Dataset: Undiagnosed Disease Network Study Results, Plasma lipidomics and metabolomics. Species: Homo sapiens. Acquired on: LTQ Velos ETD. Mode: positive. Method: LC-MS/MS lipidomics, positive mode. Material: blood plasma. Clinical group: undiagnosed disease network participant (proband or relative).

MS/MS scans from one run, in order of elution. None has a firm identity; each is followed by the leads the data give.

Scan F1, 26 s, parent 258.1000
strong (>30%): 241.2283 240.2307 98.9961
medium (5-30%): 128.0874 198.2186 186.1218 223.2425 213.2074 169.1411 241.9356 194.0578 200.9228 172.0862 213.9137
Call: Unassigned.

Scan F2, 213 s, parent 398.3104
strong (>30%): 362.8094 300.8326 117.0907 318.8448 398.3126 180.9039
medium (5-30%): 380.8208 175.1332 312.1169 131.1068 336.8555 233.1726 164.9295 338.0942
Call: Fragments with one fitting formula: 131.1068 C7H15O2+, 117.0907 C6H13O2+.

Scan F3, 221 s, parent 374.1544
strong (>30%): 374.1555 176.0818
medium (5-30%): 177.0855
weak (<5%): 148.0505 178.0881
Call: [M+H]+ of C19H22ClN5O; a weak lead is Trazodone, O=c1n(CCCN2CCN(c3cccc(Cl)c3)CC2)nc2ccccn12 or something close to it. What was isolated is the M+2 isotope of that ion.

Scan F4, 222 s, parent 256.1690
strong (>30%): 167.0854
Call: Best ion formula, uncertain: C17H22NO+. This scan alone may not settle the call.
Assigned peaks: 167.0854 C13H11+

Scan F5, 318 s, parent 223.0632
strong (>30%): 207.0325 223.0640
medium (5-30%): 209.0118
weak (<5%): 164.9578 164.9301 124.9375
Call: Likely siloxane background ion.

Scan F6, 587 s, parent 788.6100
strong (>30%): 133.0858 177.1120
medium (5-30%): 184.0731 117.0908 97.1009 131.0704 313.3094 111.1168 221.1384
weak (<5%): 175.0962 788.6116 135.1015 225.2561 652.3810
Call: [M+NH4]+ of C40H82O13; a weak lead is CCCCCCCCCCCCCCCCOCCOCCOCCOCCOCCOCCOCCOCCOCCOCCOCCOCCO or something close to it.
Chance of each structure for C40H82O13 [M+NH4]+: 57% CCCCCCCCCCCCCCCCOCCOCCOCCOCCOCCOCCOCCOCCOCCOCCOCCOCCO | 4% CCCCCCCCC(CCCCCC)COCCOCCOCCOCCOCCOCCOCCOCCOCCOCCOCCOCCO | 39% other
Assigned peaks: 97.1009 C7H13+ | 111.1168 C8H15+ | 117.0908 C6H13O2+ | 131.0704 C6H11O3+ | 133.0858 C6H13O3+ | 177.1120 C8H17O4+ | 184.0731 C9H12O4+• | 221.1384 C10H21O5+ | 313.3094 C20H41O2+ | 788.6116 C40H86NO13+ precursor

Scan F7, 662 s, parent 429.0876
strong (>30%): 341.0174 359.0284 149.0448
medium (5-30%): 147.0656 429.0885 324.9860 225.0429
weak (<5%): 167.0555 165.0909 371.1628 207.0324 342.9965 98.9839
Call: Likely siloxane background ion.

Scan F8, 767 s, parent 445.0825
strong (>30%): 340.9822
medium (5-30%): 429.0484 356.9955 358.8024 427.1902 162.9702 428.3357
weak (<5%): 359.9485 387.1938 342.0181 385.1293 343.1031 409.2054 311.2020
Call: Likely siloxane background ion. This scan alone may not settle the call.

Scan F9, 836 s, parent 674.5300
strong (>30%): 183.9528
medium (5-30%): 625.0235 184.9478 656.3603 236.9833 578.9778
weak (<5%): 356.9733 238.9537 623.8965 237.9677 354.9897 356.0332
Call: Likely inorganic or metal-containing ion.

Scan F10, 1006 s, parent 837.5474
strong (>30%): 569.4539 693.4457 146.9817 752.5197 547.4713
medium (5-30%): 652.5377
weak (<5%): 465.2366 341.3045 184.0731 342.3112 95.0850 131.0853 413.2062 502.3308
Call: A weak lead: PI 34:1, C43H81O13P, [M+H]+. Another ion of the same compound would help confirm this.
Assigned peaks: 547.4713 C35H63O4+ | 569.4539 C30H66O7P+

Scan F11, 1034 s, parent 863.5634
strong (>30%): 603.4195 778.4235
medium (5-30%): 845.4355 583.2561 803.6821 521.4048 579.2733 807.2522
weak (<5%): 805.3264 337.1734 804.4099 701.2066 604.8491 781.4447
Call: Best ion formula, uncertain: C45H84O13P+. This scan alone may not settle the call.

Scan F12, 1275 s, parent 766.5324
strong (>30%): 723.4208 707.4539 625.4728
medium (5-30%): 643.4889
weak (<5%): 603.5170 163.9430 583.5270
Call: Best ion formula, uncertain: C41H78NNaO8P+.

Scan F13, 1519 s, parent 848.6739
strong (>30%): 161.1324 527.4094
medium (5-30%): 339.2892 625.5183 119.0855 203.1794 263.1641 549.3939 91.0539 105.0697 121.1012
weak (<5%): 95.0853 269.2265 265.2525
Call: Ion C54H90NO6+, likely [M+NH4]+ of C54H86O6; structure open. Class: Glycerolipids.
Assigned peaks: 91.0539 C7H7+ | 95.0853 C7H11+ | 105.0697 C8H9+ | 119.0855 C9H11+ | 121.1012 C9H13+ | 161.1324 C12H17+ | 203.1794 C15H23+ | 263.1641 C16H23O3+ | 265.2525 C18H33O+ | 269.2265 C20H29+ | 339.2892 C21H39O3+ | 527.4094 C34H55O4+ | 549.3939 C36H53O4+ | 625.5183 C41H69O4+

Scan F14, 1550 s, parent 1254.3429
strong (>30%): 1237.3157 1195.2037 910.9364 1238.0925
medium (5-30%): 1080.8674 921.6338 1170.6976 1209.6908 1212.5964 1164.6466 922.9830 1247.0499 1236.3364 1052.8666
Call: Neutral losses: NH3 to 1237.3157, H2O to 1236.3364.

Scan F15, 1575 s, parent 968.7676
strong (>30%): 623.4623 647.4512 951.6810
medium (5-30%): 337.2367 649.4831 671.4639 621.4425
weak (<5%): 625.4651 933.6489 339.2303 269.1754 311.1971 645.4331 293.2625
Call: Best ion formula, uncertain: C63H102NO6+.

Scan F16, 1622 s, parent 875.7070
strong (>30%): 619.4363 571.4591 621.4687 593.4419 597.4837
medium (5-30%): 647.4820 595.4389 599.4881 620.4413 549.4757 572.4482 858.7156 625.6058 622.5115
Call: Best ion formula, uncertain: C55H96NaO6+. This scan alone may not settle the call.

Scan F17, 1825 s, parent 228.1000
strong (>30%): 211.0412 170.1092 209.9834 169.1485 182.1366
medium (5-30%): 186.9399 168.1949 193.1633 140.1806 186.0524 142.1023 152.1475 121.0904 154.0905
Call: Neutral losses: C3H6 to 186.0524.
